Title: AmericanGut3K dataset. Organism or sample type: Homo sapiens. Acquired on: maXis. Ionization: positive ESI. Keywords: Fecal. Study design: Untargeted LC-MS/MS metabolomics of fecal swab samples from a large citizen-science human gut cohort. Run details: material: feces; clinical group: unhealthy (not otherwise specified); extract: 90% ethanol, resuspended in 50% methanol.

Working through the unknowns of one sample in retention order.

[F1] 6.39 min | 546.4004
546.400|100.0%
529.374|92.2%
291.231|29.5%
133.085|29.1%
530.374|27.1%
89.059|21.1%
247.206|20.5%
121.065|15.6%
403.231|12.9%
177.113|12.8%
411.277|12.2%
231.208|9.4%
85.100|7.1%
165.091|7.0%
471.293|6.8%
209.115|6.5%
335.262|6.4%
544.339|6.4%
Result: [M+NH4]+ of C29H52O8; a weak lead is CCCCCCCCCc1ccc(OCCOCCOCCOCCOCCOCCOCCO)cc1 or something close to it. Confidence 0.52.
Ranked candidates for C29H52O8 [M+NH4]+: CCCCCCC(C)(C)c1ccc(OCCOCCOCCOCCOCCOCCOCCO)cc1 (0.21); CCCCCCCCCc1ccc(OCCOCCOCCOCCOCCOCCOCCO)cc1 (0.12); none of these (0.67)
Annotated peaks: 546.400 C29H56NO8+ (precursor); 529.374 C29H53O8+; 403.231 C20H35O8+; 291.231 C19H31O2+; 247.206 C17H27O+; 165.091 C10H13O2+; 121.065 C8H9O+; 85.100 C6H13+

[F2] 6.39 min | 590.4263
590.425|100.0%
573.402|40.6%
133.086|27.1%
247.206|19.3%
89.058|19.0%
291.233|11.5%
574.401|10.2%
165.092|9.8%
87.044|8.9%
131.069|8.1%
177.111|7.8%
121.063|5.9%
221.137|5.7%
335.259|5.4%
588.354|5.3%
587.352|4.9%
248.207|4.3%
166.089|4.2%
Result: Composition C31H60NO9+; not identified further. This scan alone may not settle the call.

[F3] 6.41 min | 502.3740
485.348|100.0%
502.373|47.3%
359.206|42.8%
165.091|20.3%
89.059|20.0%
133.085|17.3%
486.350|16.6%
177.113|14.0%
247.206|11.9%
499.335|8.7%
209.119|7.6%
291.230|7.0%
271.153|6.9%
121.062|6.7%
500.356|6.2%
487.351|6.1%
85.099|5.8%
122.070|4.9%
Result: Likely formula C27H48O7 ([M+NH4]+, ion C27H52NO7+). Likely class: Benzene and substituted derivatives. Confidence 0.86.
Ranked candidates for C27H48O7 [M+NH4]+: CCCCCCC(C)(C)c1ccc(OCCOCCOCCOCCOCCOCCO)cc1 (0.13); CCCCCCCCCc1ccc(OCCOCCOCCOCCOCCOCCO)cc1 (0.12); none of these (0.75)
Annotated peaks: 502.373 C27H52NO7+ (precursor); 485.348 C27H49O7+; 359.206 C18H31O7+; 271.153 C14H23O5+; 247.206 C17H27O+; 165.091 C10H13O2+

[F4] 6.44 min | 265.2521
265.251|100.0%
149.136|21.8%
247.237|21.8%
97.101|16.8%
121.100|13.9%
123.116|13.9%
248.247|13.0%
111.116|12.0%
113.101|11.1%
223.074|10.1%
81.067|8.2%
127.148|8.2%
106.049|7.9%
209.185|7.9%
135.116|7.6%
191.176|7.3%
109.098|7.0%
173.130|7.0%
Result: Composition C18H33O+; not identified further.

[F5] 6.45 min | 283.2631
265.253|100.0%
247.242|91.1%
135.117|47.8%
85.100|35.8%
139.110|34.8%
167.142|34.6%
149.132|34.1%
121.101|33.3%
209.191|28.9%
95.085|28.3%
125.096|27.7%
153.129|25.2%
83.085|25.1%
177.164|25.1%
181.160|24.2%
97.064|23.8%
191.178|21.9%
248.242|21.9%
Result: Composition C18H35O2+; not identified further. Confidence 1.00.
Annotated peaks: 247.242 C18H31+; 167.142 C11H19O+; 149.132 C11H17+; 135.117 C10H15+; 125.096 C8H13O+; 121.101 C9H13+; 97.064 C6H9O+; 95.085 C7H11+; 85.100 C6H13+; 83.085 C6H11+

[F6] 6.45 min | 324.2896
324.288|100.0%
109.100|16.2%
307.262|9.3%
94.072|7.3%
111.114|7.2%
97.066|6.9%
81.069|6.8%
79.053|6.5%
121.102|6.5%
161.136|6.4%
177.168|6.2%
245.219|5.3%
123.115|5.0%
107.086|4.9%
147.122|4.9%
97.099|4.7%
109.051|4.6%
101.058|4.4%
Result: Composition C20H38NO2+; not identified further.

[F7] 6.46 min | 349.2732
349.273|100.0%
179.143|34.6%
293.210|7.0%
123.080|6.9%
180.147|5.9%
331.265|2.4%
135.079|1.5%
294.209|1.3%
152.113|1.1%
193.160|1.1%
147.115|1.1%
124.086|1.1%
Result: Likely formula C22H36O3 ([M+H]+, ion C22H37O3+). This scan alone may not settle the call. Confidence 0.78.
Ranked candidates for C22H36O3 [M+H]+: CCCC=Cc1oc(CCCCCCCCCCC(=O)O)c(C)c1C (0.30); none of these (0.70)
Annotated peaks: 349.273 C22H37O3+ (precursor); 293.210 C18H29O3+; 179.143 C12H19O+; 135.079 C9H11O+; 123.080 C8H11O+

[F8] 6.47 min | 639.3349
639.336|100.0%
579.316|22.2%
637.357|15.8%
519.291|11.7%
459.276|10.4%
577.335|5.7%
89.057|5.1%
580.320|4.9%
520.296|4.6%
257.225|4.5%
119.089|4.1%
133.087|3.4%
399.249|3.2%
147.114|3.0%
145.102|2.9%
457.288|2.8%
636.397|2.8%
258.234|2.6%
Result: Tentative composition C31H52NaO12+. This scan alone may not settle the call.

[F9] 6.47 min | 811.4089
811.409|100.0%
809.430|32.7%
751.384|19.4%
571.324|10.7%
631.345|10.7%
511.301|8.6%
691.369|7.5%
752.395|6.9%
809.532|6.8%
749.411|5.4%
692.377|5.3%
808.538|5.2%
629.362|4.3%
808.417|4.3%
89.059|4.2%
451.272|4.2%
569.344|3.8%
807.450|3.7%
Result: Tentative composition C41H63O16+. This scan alone may not settle the call.

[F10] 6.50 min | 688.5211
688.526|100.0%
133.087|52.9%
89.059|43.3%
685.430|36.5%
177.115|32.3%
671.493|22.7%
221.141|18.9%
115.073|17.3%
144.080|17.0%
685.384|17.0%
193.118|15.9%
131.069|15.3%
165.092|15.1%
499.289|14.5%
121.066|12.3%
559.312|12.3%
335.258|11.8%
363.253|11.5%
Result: Neutral losses: NH3 to 671.493. By mass alone: 144.080 C10H10N+. Formula: undetermined. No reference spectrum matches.

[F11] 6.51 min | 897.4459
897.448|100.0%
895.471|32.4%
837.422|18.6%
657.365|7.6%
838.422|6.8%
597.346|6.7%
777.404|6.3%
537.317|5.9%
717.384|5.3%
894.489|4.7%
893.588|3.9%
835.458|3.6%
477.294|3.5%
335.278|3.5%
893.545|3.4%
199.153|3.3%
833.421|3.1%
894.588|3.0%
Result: Tentative composition C43H70NaO18+. This scan alone may not settle the call.

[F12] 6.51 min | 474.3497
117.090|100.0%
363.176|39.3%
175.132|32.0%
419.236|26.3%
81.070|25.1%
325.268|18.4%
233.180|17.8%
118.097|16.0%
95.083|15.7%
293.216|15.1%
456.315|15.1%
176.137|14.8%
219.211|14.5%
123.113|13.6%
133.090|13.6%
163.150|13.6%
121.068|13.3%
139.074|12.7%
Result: By mass alone: 118.097 C4H12N3O+, 81.070 C6H9+. Formula: undetermined. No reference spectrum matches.

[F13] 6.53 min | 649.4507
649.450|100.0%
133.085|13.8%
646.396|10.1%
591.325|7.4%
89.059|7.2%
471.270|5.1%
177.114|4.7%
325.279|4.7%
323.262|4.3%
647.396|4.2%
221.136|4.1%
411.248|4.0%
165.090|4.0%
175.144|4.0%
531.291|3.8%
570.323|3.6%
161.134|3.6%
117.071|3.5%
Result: Tentative composition C32H66NaO11+. This scan alone may not settle the call.

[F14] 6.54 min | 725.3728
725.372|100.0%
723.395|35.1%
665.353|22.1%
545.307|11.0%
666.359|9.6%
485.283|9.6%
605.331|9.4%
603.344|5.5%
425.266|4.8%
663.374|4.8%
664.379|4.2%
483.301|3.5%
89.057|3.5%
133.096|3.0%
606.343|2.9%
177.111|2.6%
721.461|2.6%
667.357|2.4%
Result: Tentative composition C35H58NaO14+. This scan alone may not settle the call. Confidence 0.79.
Annotated peaks: 725.372 C35H58NaO14+ (precursor); 665.353 C35H53O12+; 664.379 C34H57NaO11+•; 605.331 C33H49O10+; 545.307 C29H46NaO8+; 425.266 C25H38NaO4+

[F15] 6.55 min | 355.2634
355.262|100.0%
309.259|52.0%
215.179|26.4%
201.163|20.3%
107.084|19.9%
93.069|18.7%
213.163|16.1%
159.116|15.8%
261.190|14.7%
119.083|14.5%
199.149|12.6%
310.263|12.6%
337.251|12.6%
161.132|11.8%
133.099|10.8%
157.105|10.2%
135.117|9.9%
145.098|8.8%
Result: Composition C24H35O2+; not identified further.

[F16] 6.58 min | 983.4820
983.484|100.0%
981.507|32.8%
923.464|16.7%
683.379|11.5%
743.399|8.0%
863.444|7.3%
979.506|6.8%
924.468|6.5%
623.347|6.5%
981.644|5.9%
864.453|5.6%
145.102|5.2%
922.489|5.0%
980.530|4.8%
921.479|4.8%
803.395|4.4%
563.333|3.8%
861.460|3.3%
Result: Tentative composition C47H76NaO20+. This scan alone may not settle the call. Confidence 0.76.
Annotated peaks: 983.484 C47H76NaO20+ (precursor); 923.464 C47H71O18+; 922.489 C46H75NaO17+•; 921.479 C46H74NaO17+; 863.444 C45H67O16+; 743.399 C32H64NaO17+; 683.379 C30H60NaO15+; 623.347 C26H55O16+; 563.333 C33H48NaO6+

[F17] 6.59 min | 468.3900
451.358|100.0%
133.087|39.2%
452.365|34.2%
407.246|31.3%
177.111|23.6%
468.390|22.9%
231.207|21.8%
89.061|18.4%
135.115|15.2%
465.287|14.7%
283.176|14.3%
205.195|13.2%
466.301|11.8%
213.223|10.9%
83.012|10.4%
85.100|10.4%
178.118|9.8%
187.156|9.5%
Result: Tentative composition C24H54NO7+.

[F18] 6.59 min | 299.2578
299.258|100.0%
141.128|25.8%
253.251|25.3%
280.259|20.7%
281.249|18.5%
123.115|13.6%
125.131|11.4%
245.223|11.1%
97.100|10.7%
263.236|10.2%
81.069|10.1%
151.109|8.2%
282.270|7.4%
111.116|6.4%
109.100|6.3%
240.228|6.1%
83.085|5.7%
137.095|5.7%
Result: Composition C18H35O3+; not identified further.

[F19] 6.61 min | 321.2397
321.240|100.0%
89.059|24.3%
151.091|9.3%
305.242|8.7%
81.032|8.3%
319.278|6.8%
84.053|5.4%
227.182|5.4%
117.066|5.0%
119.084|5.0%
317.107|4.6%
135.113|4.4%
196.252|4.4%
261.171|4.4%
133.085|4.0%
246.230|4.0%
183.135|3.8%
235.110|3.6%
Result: Tentative composition C18H34NaO3+. This scan alone may not settle the call.

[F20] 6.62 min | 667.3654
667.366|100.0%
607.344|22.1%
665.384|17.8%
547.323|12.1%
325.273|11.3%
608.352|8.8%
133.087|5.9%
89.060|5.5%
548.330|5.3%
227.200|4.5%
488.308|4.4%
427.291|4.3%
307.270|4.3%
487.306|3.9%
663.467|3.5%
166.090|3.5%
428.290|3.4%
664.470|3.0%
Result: Neutral losses: C2H4O2 to 607.344. Formula: undetermined. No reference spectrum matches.

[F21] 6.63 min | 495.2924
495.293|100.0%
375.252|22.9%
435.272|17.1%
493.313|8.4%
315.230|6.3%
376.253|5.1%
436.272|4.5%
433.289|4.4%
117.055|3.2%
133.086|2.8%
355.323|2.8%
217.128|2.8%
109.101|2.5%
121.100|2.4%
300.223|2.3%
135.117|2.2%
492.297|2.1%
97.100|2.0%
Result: Tentative composition C25H44NaO8+. Confidence 0.82.
Annotated peaks: 495.293 C25H44NaO8+ (precursor); 375.252 C23H35O4+; 135.117 C10H15+; 133.086 C6H13O3+; 121.100 C9H13+; 117.055 C5H9O3+; 109.101 C8H13+

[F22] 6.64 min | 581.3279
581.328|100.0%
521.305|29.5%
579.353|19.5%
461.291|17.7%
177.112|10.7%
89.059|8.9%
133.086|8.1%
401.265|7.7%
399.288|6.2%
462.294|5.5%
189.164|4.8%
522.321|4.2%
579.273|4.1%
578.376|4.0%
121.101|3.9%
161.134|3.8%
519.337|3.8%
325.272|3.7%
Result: Tentative composition C29H50NaO10+. Confidence 0.57.
Annotated peaks: 581.328 C29H50NaO10+ (precursor); 521.305 C27H46NaO8+; 401.265 C23H38NaO4+; 399.288 C26H39O3+; 177.112 C8H17O4+; 133.086 C6H13O3+; 121.101 C9H13+; 89.059 C4H9O2+

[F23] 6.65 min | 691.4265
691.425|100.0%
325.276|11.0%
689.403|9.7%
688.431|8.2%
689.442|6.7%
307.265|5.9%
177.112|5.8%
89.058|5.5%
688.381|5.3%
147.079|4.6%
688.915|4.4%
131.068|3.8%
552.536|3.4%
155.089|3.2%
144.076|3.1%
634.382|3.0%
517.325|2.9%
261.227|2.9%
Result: Tentative composition C33H64NaO13+. Another ion of the same compound would help confirm this.

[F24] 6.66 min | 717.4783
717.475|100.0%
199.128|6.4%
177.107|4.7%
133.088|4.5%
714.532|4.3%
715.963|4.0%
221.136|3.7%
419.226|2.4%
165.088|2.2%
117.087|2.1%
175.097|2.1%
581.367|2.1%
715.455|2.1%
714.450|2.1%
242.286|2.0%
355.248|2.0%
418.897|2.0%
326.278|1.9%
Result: Tentative composition C38H69O12+. This scan alone may not settle the call.

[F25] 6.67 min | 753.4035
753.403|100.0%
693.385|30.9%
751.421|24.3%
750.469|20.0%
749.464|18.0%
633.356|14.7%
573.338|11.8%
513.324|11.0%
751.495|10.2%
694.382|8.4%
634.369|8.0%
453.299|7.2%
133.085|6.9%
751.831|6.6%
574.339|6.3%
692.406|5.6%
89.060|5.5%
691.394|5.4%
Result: Neutral losses: C6H12O6 to 573.338. By mass alone: 89.060 C4H9O2+. Formula: undetermined. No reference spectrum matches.
